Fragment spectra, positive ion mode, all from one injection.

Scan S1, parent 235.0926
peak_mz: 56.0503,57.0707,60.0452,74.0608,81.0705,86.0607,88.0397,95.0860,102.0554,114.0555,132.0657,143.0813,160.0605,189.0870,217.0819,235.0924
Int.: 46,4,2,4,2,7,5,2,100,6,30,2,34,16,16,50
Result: [M+H]+ of C8H14N2O6, probably Ethylenediaminetriacetic acid, O=C(O)CNCCN(CC(=O)O)CC(=O)O. RT = 139 s.
Ranked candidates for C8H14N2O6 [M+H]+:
Ethylenediaminetriacetic acid, O=C(O)CNCCN(CC(=O)O)CC(=O)O (71%)
other (29%)
Peaks:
56.0503: C3H6N+ loss of C5H9NO6
86.0607: C4H8NO+ loss of C4H7NO5
88.0397: C3H6NO2+ loss of C5H9NO4
102.0554: C4H8NO2+ (piece *CCNCC(=O)O)
114.0555: C5H8NO2+ loss of C3H7NO4
132.0657: C5H10NO3+ loss of C3H5NO3
160.0605: C6H10NO4+ (piece *CCN(CC(=O)O)CC(=O)O)
189.0870: C7H13N2O4+ loss of CH2O2
217.0819: C8H13N2O5+ loss of H2O
235.0924: C8H15N2O6+ (precursor)

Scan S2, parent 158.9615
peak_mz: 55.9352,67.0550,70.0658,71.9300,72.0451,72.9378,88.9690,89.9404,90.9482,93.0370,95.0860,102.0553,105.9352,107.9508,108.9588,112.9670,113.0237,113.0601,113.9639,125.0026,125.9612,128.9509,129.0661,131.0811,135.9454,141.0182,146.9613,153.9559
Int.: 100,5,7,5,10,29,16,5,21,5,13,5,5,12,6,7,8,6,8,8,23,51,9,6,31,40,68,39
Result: Reads as iron adduct ion (FeC3H5NO3+). RT = 139 s

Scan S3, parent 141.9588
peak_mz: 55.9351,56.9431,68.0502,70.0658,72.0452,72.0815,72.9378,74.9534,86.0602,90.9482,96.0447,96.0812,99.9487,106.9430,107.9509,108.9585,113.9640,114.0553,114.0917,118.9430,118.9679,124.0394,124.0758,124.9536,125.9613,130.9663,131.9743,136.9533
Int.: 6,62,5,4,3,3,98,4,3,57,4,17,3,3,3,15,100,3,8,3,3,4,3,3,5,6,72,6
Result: Reads as inorganic or metal-containing ion. RT = 139 s

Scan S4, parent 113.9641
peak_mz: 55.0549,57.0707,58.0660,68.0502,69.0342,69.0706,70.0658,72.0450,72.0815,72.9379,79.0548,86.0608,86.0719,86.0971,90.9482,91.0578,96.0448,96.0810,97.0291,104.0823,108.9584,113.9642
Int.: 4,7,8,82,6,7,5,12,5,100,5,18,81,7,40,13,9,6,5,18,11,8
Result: Reads as iron adduct ion (FeC2H4NO+). RT = 140 s

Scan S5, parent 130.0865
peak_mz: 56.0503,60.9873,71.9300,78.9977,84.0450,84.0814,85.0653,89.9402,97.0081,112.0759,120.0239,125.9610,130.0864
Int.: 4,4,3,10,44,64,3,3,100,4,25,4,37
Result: Composition C6H12NO2+; not identified further. RT = 140 s

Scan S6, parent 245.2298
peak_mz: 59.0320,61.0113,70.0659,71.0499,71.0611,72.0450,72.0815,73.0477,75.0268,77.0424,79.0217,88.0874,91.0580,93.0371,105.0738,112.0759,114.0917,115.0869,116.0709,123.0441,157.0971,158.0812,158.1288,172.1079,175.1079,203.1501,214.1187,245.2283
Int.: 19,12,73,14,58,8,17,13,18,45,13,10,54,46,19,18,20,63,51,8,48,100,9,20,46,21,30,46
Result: No formula scored well. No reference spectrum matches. RT = 140 s

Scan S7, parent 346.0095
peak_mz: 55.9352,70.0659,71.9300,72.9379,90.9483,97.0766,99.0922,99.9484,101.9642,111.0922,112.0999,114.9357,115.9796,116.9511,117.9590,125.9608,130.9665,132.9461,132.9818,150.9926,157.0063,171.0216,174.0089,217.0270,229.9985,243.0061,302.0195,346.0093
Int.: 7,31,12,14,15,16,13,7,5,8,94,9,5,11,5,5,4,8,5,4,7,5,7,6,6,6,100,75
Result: Reads as iron adduct ion (FeC10H14N2O8+). RT = 140 s

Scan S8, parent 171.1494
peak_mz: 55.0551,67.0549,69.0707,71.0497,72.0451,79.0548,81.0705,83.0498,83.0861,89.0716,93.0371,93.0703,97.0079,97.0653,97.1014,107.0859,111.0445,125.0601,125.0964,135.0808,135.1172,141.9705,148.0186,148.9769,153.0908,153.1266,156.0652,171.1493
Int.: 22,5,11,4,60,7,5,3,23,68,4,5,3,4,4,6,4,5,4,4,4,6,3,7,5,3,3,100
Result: C9H19N2O+; most likely C9H18N2O as [M+H]+. No structure assigned. RT = 140 s.
Ranked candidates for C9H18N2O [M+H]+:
3-Cyclohexyl-1,1-dimethylurea, CN(C)C(=O)NC1CCCCC1 (47%)
other (53%)
Peaks:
55.0551: C4H7+ loss of C5H12N2O
67.0549: C5H7+ loss of C4H12N2O
69.0707: C5H9+ loss of C4H10N2O
71.0497: C4H7O+ loss of C5H12N2
72.0451: C3H6NO+ loss of C6H13N
79.0548: C6H7+ loss of C3H12N2O
81.0705: C6H9+ loss of C3H10N2O
83.0498: C5H7O+ loss of C4H12N2
83.0861: C6H11+ loss of C3H8N2O
89.0716: C3H9N2O+ loss of C6H10
93.0703: C7H9+ loss of C2H10N2O
97.0653: C6H9O+ loss of C3H10N2
97.1014: C7H13+ loss of C2H6N2O
107.0859: C8H11+ loss of CH8N2O
125.0964: C8H13O+ loss of CH6N2
171.1493: C9H19N2O+ (precursor)

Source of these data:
Species: Homo sapiens
Study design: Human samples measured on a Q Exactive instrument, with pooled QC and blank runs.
Sample metadata: method: Q Exactive
Dataset: data grenoble-08-06-2020-blabla
Accession: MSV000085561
